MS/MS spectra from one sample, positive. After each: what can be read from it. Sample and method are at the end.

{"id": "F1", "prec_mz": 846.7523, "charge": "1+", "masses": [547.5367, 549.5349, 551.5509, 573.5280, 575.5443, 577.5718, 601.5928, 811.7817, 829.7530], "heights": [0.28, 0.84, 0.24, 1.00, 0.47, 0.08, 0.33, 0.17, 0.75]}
Best ion formula, uncertain: C53H100NO6+. RT = 1639 s

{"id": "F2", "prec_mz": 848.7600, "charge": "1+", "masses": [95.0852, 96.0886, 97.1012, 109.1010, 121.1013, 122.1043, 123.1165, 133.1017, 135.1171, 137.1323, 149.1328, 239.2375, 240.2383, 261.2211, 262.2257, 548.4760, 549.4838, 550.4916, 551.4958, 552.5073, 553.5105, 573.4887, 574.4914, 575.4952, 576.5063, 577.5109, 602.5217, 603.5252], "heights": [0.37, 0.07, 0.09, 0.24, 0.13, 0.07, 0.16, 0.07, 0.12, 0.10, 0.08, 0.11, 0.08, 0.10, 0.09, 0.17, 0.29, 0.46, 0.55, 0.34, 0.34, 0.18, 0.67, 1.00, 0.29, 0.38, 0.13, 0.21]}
Composition C53H100NO6+; not identified further. What was isolated is the M+2 isotope of that ion. RT = 1640 s

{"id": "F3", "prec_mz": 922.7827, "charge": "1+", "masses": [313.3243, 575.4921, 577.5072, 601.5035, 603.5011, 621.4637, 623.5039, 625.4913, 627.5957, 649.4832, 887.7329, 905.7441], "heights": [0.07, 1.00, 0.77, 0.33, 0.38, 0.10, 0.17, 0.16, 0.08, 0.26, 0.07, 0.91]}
Best ion formula, uncertain: C59H104NO6+. A better scan would help confirm this. Estimated probability 0.78. RT = 1639 s.
Assigned peaks: 575.4921 = C36H65NO4+•; 577.5072 = C36H67NO4+•; 601.5035 = C38H67NO4+•; 603.5011 = C41H65NO2+•; 623.5039 = C41H67O4+

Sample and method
Source: Homo sapiens
Instrument: LTQ Velos ETD
Sample metadata: clinical group: undiagnosed disease network participant (proband or relative); material: blood plasma; method: LC-MS/MS lipidomics, positive mode
Project: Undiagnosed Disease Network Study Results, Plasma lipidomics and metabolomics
